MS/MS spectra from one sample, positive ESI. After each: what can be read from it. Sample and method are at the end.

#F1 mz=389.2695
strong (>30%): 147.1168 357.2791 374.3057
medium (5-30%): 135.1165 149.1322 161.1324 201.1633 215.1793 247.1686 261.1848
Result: Likely formula C24H36O4 ([M+H]+, ion C24H37O4+). Retention time: 389 s.
Fragment ions: m/z 261.1848 C17H25O2+ | m/z 247.1686 C16H23O2+ | m/z 215.1793 C16H23+ | m/z 201.1633 C15H21+ | m/z 161.1324 C12H17+ | m/z 149.1322 C11H17+ | m/z 147.1168 C11H15+ | m/z 135.1165 C10H15+

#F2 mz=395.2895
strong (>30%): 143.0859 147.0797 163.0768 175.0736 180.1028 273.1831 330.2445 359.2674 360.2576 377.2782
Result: Losses from the precursor: H2O to 377.2782, 2 H2O to 359.2674. Small ions: 143.0859 C11H11+. No confident formula. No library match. Retention time: 378 s.

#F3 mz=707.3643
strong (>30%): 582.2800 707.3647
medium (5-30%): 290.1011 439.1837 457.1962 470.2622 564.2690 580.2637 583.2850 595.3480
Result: Candidate ion formulas, none certain: C38H51N4O9+ 0.13. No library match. Retention time: 398 s.

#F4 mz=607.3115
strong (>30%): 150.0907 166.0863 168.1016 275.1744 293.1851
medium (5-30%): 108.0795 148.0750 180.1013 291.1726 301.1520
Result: Likely formula C33H42N4O7 ([M+H]+, ion C33H43N4O7+). Retention time: 386 s.
Fragment ions: m/z 293.1851 C16H25N2O3+ | m/z 291.1726 C21H23O+ | m/z 275.1744 C16H23N2O2+ | m/z 180.1013 C10H14NO2+ | m/z 168.1016 C9H14NO2+ | m/z 166.0863 C9H12NO2+ | m/z 150.0907 C9H12NO+ | m/z 148.0750 C9H10NO+ | m/z 108.0795 C7H10N+

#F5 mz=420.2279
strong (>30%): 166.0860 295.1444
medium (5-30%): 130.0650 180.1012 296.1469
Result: Ion formula probably C25H30N3O3+. Retention time: 411 s.
Fragment ions: m/z 295.1444 C18H19N2O2+ | m/z 180.1012 C10H14NO2+ | m/z 166.0860 C9H12NO2+ | m/z 130.0650 C9H8N+

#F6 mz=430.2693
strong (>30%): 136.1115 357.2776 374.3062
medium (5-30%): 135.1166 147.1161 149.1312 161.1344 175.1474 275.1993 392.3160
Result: Small ions: 147.1161 C11H15+, 136.1115 C9H14N+, 135.1166 C10H15+. No confident formula. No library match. Retention time: 392 s.

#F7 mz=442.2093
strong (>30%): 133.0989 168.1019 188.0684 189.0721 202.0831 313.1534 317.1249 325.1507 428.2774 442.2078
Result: Ion formula probably C25H29N3NaO3+. A better scan would help confirm this. Retention time: 416 s.
Fragment ions: m/z 442.2078 C25H29N3NaO3+ (precursor) | m/z 325.1507 C17H22N2NaO3+ | m/z 317.1249 C18H18N2NaO2+ | m/z 202.0831 C10H13NNaO2+ | m/z 188.0684 C9H11NNaO2+ | m/z 168.1019 C9H14NO2+

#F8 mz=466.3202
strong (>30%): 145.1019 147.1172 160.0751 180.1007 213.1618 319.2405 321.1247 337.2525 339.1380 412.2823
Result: Small ions: 147.1172 C11H15+, 145.1019 C11H13+. No confident formula. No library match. Retention time: 387 s.

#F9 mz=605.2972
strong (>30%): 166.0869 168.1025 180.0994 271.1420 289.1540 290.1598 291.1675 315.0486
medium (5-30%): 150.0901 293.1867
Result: Ion formula probably C33H41N4O7+. Retention time: 409 s.
Fragment ions: m/z 293.1867 C16H25N2O3+ | m/z 289.1540 C16H21N2O3+ | m/z 271.1420 C16H19N2O2+ | m/z 168.1025 C9H14NO2+ | m/z 166.0869 C9H12NO2+ | m/z 150.0901 C9H12NO+

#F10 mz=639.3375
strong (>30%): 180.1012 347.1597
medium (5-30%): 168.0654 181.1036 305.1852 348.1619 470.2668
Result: Likely formula C34H46N4O8 ([M+H]+, ion C34H47N4O8+). Retention time: 382 s.
Fragment ions: m/z 347.1597 C18H23N2O5+ | m/z 305.1852 C17H25N2O3+ | m/z 180.1012 C10H14NO2+ | m/z 168.0654 C8H10NO3+

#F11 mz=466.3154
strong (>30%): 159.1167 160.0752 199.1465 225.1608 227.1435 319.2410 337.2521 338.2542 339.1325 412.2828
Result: Tentatively glycocholic acid, CC(CCC(=O)NCC(=O)O)C1CCC2C3C(O)CC4CC(O)CCC4(C)C3CC(O)C12C (C26H43NO6, [M+H]+). Retention time: 385 s.
Chance of each structure for C26H43NO6 [M+H]+: 66% glycocholic acid, CC(CCC(=O)NCC(=O)O)C1CCC2C3C(O)CC4CC(O)CCC4(C)C3CC(O)C12C | 9% CC(CCC(=O)NCC(=O)O)C1CCC2C3(O)CCC4CC(O)CCC4(C)C3CC(O)C12C | 4% CC(CCC(=O)NCC(=O)O)C1CCC2C3CC(O)C4C(O)CCCC4(C)C3CC(O)C12C | 4% CC(CCC(=O)NCC(=O)O)C1CCC2C3CC(O)C4CC(O)CCC4(C)C3CC(O)C12C | 3% CC(CCC(=O)O)C1CCC2C3C(O)CC4CC(O)CC(C(=O)CN)C4(C)C3CC(O)C12C | 14% none of these
Fragment ions: m/z 412.2828 C26H38NO3+ | m/z 337.2521 C24H33O+ | m/z 319.2410 C24H31+ | m/z 227.1435 C16H19O+ | m/z 199.1465 C15H19+ | m/z 160.0752 C10H10NO+ | m/z 159.1167 C12H15+

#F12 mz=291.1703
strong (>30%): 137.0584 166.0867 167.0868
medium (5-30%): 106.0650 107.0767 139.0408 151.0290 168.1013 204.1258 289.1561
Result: Ion formula probably C16H23N2O3+. Retention time: 411 s.

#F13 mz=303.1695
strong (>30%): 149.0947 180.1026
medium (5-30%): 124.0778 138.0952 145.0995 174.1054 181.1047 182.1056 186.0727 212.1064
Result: Tentatively CCC1=C(C)C(=O)NC1=Cc1[nH]c(C)c(CCC(=O)O)c1C or a related isomer (C17H22N2O3, [M+H]+). A better scan would help confirm this. Retention time: 413 s.
Chance of each structure for C17H22N2O3 [M+H]+: 18% CCC1=C(C)C(=O)NC1=Cc1[nH]c(C)c(CCC(=O)O)c1C | 4% CCC1=C(CC)C(=Cc2[nH]cc(CCC(=O)O)c2C)NC1=O | 3% CCC1=C(C)C(=O)NC1=Cc1cc(C)c(CCCC(=O)O)[nH]1 | 75% none of these
Fragment ions: m/z 212.1064 C14H14NO+ | m/z 180.1026 C10H14NO2+ | m/z 149.0947 C10H13O+

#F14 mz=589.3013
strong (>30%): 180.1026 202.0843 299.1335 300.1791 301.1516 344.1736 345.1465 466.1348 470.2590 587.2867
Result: Likely formula C33H40N4O6 ([M+H]+, ion C33H41N4O6+). Likely class: Tetrapyrroles and derivatives. A better scan would help confirm this. Retention time: 405 s.
Chance of each structure for C33H40N4O6 [M+H]+: 33% C=CC1=C(C)C(CC2=NC(=Cc3[nH]c(CC4NC(=O)C(C)=C4CC)c(C)c3CCC(=O)O)C(CCC(=O)O)=C2C)NC1=O | 67% none of these
Fragment ions: m/z 345.1465 C23H21O3+ | m/z 344.1736 C22H22N3O+ | m/z 300.1791 C15H26NO5+ | m/z 299.1335 C12H19N4O5+ | m/z 180.1026 C10H14NO2+

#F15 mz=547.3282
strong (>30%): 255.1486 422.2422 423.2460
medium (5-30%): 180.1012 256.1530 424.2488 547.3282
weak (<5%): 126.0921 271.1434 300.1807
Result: Likely formula C32H42N4O4 ([M+H]+, ion C32H43N4O4+). Retention time: 414 s.
Fragment ions: m/z 547.3282 C32H43N4O4+ (precursor) | m/z 422.2422 C25H32N3O3+ | m/z 271.1434 C16H19N2O2+ | m/z 255.1486 C16H19N2O+ | m/z 180.1012 C10H14NO2+ | m/z 126.0921 C7H12NO+

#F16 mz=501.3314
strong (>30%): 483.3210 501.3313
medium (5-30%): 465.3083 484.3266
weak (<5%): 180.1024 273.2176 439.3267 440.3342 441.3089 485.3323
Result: Losses from the precursor: H2O to 483.3210, 2 H2O to 465.3083. Candidate ion formulas, none certain: C27H46N2NaO5+ 0.13. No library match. Retention time: 383 s.

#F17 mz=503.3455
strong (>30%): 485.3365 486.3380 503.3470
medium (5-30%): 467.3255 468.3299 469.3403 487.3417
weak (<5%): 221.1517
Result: Ion formula probably C29H47N2O5+. A better scan would help confirm this. Retention time: 408 s.
Fragment ions: m/z 503.3470 C29H47N2O5+ (precursor) | m/z 485.3365 C29H45N2O4+ | m/z 467.3255 C29H43N2O3+ | m/z 221.1517 C14H21O2+

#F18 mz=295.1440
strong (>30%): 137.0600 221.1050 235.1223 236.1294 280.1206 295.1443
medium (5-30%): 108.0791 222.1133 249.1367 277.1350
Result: Ion formula probably C18H19N2O2+. Retention time: 410 s.

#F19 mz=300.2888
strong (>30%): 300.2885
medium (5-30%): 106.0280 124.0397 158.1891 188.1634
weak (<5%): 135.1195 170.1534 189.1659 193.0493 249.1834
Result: Composition C18H38NO2+; not identified further. Retention time: 377 s.

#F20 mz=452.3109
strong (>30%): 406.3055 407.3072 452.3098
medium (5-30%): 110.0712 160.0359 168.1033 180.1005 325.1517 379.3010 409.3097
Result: Likely formula C24H41N3O5 ([M+H]+, ion C24H42N3O5+). A better scan would help confirm this. Retention time: 382 s.
Chance of each structure for C24H41N3O5 [M+H]+: 13% O=C(O)CCCCCCCCCCCCCCCCC(=O)NC(Cc1cnc[nH]1)C(=O)O (in silico) | 87% none of these
Fragment ions: m/z 452.3098 C24H42N3O5+ (precursor) | m/z 406.3055 C23H40N3O3+ | m/z 180.1005 C10H14NO2+ | m/z 110.0712 C5H8N3+

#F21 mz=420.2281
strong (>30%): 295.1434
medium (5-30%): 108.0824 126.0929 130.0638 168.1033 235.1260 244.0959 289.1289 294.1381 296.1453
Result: Ion formula probably C25H30N3O3+. Retention time: 387 s.
Fragment ions: m/z 295.1434 C18H19N2O2+ | m/z 294.1381 C23H18+• | m/z 244.0959 C14H14NO3+ | m/z 130.0638 C9H8N+

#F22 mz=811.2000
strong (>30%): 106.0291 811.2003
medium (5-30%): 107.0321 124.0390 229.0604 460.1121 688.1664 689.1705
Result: [M+H]+ of C42H30N6O12, probably inositol hexanicotinate, O=C(OC1C(OC(=O)c2cccnc2)C(OC(=O)c2cccnc2)C(OC(=O)c2cccnc2)C(OC(=O)c2cccnc2)C1OC(=O)c1cccnc1)c1cccnc1. Likely class: Carboxylic acids and derivatives. Retention time: 374 s.
Chance of each structure for C42H30N6O12 [M+H]+: 81% inositol hexanicotinate, O=C(OC1C(OC(=O)c2cccnc2)C(OC(=O)c2cccnc2)C(OC(=O)c2cccnc2)C(OC(=O)c2cccnc2)C1OC(=O)c1cccnc1)c1cccnc1 | 19% none of these
Fragment ions: m/z 811.2003 C42H31N6O12+ (precursor) | m/z 689.1705 C38H29N2O11+ | m/z 229.0604 C12H9N2O3+ | m/z 124.0390 C6H6NO2+ (*OC(=O)c1cccnc1) | m/z 106.0291 C6H4NO+ (*C(=O)c1cccnc1)

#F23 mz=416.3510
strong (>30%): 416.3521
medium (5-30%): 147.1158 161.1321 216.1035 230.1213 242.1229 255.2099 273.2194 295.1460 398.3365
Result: Tentatively Tomatidine, CC1CCC2(NC1)OC1CC3C4CCC5CC(O)CCC5(C)C4CCC3(C)C1C2C (C27H45NO2, [M+H]+). Retention time: 407 s.

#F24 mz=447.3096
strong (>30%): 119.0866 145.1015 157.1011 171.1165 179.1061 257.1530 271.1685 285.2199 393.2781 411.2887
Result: Ion formula probably C27H43O5+. Likely class: Steroids and steroid derivatives. Retention time: 403 s.
Fragment ions: m/z 411.2887 C27H39O3+ | m/z 393.2781 C27H37O2+ | m/z 285.2199 C20H29O+ | m/z 271.1685 C18H23O2+ | m/z 257.1530 C17H21O2+ | m/z 179.1061 C11H15O2+ | m/z 171.1165 C13H15+ | m/z 157.1011 C12H13+ | m/z 145.1015 C11H13+

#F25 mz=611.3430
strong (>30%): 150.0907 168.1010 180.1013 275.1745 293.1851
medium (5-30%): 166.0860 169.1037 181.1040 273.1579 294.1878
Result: Ion formula probably C33H47N4O7+. Retention time: 383 s.
Fragment ions: m/z 293.1851 C16H25N2O3+ | m/z 275.1745 C16H23N2O2+ | m/z 273.1579 C16H21N2O2+ | m/z 180.1013 C10H14NO2+ | m/z 168.1010 C9H14NO2+ | m/z 166.0860 C9H12NO2+ | m/z 150.0907 C9H12NO+

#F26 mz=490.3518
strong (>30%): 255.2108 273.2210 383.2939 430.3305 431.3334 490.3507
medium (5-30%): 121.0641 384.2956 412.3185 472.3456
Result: Likely formula C29H47NO5 ([M+H]+, ion C29H48NO5+). Likely class: Steroids and steroid derivatives. Retention time: 407 s.
Chance of each structure for C29H47NO5 [M+H]+: 15% CC(=O)OC1CC(CO)CNC12OC1CC3C4CCC5CC(O)CCC5(C)C4CCC3(C)C1C2C (in silico) | 3% CC(=O)OC1CCC2(C)C(CCC3C2CCC2(C)C3CC3OC4(NCC(CO)CC4O)C(C)C32)C1 (in silico) | 82% none of these
Fragment ions: m/z 490.3507 C29H48NO5+ (precursor) | m/z 430.3305 C27H44NO3+ | m/z 412.3185 C27H42NO2+ | m/z 383.2939 C26H39O2+ | m/z 273.2210 C19H29O+ | m/z 255.2108 C19H27+ | m/z 121.0641 C8H9O+

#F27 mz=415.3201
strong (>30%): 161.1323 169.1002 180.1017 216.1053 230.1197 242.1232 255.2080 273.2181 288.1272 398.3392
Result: Ion formula probably C27H43O3+. Some main peaks are unassigned, so the spectrum may be mixed. Retention time: 406 s.

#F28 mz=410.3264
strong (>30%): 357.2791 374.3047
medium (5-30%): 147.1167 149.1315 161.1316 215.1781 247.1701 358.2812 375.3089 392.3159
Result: Ion formula probably C24H44NO4+. A better scan would help confirm this. Retention time: 388 s.
Fragment ions: m/z 392.3159 C24H42NO3+ | m/z 374.3047 C24H40NO2+ | m/z 357.2791 C24H37O2+ | m/z 215.1781 C16H23+ | m/z 161.1316 C12H17+ | m/z 149.1315 C11H17+ | m/z 147.1167 C11H15+

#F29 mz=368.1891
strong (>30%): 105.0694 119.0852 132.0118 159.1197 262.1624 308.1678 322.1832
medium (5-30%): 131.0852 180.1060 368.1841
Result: Ion formula probably C19H30NO4S+. Retention time: 393 s.
Fragment ions: m/z 368.1841 C19H30NO4S+ (precursor) | m/z 322.1832 C18H28NO2S+ | m/z 308.1678 C17H26NO2S+ | m/z 262.1624 C16H24NS+ | m/z 180.1060 C7H18NO2S+ | m/z 159.1197 C9H19S+ | m/z 132.0118 C4H6NO2S+ | m/z 131.0852 C10H11+ | m/z 119.0852 C9H11+ | m/z 105.0694 C8H9+

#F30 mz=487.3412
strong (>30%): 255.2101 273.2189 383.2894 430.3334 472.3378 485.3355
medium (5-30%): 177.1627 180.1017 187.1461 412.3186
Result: Ion formula probably C30H47O5+. Some main peaks are unassigned, so the spectrum may be mixed. Retention time: 408 s.

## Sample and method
Listed for the study as a whole: Homo sapiens, Rattus norvegicus
MS platform: maXis
Preparation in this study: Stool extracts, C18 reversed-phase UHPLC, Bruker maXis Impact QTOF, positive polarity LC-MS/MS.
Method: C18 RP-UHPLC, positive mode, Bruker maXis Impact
Material: stool
Project: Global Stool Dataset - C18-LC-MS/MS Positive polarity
Tags: Stool
Repository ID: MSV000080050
